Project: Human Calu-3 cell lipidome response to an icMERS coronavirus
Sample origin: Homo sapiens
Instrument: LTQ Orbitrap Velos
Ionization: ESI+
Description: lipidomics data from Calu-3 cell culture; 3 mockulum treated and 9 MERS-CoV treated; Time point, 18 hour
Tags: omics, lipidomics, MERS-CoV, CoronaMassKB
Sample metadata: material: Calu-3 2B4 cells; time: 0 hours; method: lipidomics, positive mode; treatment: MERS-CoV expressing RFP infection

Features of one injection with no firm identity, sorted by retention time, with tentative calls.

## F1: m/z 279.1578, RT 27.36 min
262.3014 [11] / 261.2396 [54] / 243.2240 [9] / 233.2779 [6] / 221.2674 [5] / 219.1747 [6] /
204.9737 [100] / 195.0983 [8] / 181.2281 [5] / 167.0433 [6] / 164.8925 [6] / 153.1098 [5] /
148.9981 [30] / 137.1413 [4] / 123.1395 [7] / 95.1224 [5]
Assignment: Composition C16H23O4+; not identified further. This scan alone may not settle the call. Some main peaks are unassigned, so the spectrum may be mixed.

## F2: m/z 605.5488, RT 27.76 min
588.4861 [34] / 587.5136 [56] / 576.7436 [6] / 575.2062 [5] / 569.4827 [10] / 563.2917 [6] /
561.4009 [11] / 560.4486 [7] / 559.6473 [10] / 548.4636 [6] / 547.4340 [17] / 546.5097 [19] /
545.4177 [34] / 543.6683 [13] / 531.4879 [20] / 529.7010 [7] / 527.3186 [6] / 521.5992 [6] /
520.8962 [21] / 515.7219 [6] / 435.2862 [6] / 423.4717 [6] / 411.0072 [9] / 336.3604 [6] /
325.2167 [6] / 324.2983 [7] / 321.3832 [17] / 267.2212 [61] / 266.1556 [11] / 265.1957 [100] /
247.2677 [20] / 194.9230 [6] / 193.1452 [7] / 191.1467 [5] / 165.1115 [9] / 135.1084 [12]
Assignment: Tentative composition C39H73O4+.

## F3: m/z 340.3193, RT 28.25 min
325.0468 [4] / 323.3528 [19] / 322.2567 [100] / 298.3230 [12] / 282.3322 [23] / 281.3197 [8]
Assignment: Tentative composition C21H42NO2+. Some main peaks are unassigned, so the spectrum may be mixed.

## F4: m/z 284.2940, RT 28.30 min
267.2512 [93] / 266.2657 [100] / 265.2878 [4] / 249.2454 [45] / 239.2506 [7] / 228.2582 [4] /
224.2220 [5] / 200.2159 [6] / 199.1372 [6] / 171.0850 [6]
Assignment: Tentative composition C18H38NO+. Some main peaks are unassigned, so the spectrum may be mixed.

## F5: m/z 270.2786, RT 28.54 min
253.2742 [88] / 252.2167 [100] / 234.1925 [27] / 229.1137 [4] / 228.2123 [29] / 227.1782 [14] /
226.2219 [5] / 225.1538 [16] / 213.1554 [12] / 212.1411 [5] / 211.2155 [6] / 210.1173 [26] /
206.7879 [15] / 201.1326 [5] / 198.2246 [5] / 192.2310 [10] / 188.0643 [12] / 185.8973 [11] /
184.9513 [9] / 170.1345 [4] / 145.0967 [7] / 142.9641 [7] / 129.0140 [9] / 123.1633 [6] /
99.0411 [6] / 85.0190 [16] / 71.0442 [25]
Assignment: Tentative composition C17H36NO+. Some main peaks are unassigned, so the spectrum may be mixed.

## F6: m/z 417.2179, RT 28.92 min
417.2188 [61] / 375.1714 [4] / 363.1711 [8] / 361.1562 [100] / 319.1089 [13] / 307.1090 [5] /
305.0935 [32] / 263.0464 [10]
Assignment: Precursor loses C4H8 to 361.1562. Formula candidates: C24H34O4P+ (96% of fragment height).

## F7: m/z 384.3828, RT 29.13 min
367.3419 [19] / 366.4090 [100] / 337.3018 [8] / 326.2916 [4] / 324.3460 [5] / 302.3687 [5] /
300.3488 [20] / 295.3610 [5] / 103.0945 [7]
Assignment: Tentative composition C24H50NO2+. Some main peaks are unassigned, so the spectrum may be mixed.

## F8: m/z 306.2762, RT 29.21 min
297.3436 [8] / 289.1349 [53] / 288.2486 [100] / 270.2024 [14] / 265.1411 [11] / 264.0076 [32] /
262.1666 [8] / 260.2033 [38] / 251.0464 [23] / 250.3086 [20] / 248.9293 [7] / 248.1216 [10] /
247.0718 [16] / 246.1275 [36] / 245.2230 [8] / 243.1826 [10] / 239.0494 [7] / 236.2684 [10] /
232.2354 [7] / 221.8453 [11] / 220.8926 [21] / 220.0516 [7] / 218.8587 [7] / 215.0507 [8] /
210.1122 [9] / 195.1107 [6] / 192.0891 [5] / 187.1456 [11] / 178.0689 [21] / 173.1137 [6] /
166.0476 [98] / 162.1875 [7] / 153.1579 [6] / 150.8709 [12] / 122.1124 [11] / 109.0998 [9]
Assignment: Tentative composition C18H37NNaO+. Another ion of the same compound would help confirm this. Some main peaks are unassigned, so the spectrum may be mixed.

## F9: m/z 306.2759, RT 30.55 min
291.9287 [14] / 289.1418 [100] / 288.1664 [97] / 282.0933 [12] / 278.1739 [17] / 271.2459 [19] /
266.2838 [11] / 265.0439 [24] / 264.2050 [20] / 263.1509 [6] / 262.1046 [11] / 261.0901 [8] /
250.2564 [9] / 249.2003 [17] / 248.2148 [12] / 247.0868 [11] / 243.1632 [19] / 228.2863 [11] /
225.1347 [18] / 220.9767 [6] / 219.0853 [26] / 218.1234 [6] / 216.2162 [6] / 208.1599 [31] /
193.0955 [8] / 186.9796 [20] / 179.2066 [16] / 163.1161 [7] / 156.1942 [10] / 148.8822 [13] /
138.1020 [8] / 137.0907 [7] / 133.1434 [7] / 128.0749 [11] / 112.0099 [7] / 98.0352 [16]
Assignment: Tentative composition C18H37NNaO+. Another ion of the same compound would help confirm this. Some main peaks are unassigned, so the spectrum may be mixed.

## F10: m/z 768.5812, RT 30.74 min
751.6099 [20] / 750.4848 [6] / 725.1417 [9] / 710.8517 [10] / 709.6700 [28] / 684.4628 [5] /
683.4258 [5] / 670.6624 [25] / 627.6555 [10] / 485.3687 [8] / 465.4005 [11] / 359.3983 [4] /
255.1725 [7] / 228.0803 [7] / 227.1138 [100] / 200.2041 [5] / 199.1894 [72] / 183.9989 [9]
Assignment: Composition C40H82NO12+; not identified further. This scan alone may not settle the call. Some main peaks are unassigned, so the spectrum may be mixed.

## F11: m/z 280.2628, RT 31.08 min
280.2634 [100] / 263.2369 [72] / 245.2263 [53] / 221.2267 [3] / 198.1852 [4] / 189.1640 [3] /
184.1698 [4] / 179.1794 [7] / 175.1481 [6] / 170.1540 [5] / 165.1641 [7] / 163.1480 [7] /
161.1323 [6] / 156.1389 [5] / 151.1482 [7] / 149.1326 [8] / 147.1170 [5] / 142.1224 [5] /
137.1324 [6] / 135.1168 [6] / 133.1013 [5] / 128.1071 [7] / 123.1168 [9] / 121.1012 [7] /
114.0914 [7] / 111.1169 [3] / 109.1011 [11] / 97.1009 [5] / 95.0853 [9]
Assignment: C18H34NO+; most likely C18H33NO as [M+H]+. No structure assigned. Class: Fatty Acyls.
Peaks: m/z 280.2634 precursor | m/z 263.2369 C18H31O+ | m/z 245.2263 C18H29+ | m/z 221.2267 C16H29+ | m/z 198.1852 C12H24NO+ | m/z 184.1698 C11H22NO+ | m/z 179.1794 C13H23+ | m/z 170.1540 C10H20NO+ | m/z 165.1641 C12H21+ | m/z 163.1480 C12H19+ | m/z 156.1389 C9H18NO+ | m/z 151.1482 C11H19+ | m/z 149.1326 C11H17+ | m/z 147.1170 C11H15+ | m/z 142.1224 C8H16NO+ | m/z 137.1324 C10H17+ | m/z 135.1168 C10H15+ | m/z 133.1013 C10H13+ | m/z 128.1071 C7H14NO+ | m/z 123.1168 C9H15+ | m/z 121.1012 C9H13+ | m/z 114.0914 C6H12NO+ | m/z 111.1169 C8H15+ | m/z 109.1011 C8H13+ | m/z 97.1009 C7H13+ | m/z 95.0853 C7H11+

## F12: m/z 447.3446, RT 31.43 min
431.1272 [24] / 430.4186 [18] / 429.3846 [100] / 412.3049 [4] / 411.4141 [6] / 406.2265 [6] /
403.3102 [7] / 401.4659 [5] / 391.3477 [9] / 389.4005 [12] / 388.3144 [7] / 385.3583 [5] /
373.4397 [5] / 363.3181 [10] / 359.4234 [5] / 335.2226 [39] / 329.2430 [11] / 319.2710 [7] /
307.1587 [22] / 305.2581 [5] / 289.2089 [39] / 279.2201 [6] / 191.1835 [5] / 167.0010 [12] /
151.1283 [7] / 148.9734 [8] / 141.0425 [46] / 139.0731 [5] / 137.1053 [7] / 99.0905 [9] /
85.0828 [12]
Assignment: Tentative composition C28H47O4+. This scan alone may not settle the call. Some main peaks are unassigned, so the spectrum may be mixed.

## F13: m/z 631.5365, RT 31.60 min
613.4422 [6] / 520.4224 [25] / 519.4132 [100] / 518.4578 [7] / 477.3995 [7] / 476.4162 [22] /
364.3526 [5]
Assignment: Reads as inorganic or metal-containing ion. This scan alone may not settle the call.

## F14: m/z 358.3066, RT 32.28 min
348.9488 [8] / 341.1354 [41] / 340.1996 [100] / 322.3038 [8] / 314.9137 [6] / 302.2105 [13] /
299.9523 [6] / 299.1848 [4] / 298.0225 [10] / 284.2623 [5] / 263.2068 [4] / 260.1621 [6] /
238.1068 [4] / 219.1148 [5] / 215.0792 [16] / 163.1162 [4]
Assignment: Composition C22H41NNaO+; not identified further. Another ion of the same compound would help confirm this. Some main peaks are unassigned, so the spectrum may be mixed.

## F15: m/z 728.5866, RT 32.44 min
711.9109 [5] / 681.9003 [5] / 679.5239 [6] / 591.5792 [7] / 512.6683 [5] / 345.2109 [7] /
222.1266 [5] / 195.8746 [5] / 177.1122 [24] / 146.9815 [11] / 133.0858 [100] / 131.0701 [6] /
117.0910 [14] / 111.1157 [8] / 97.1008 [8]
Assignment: [M+NH4]+ of C38H78O11; a weak lead is CCCCCCCCCCCCCCCCCCOCCOCCOCCOCCOCCOCCOCCOCCOCCOCCO or something close to it.
Peaks: m/z 131.0701 C6H11O3+ | m/z 117.0910 C6H13O2+ | m/z 97.1008 C7H13+
Candidates for C38H78O11 [M+NH4]+, with the chance of each: CCCCCCCCCCCCCCCCCCOCCOCCOCCOCCOCCOCCOCCOCCOCCOCCO (0.60) | something else (0.40)

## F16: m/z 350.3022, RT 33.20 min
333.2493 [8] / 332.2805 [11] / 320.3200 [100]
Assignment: Tentative composition C20H41NNaO2+. Another ion of the same compound would help confirm this. Some main peaks are unassigned, so the spectrum may be mixed.
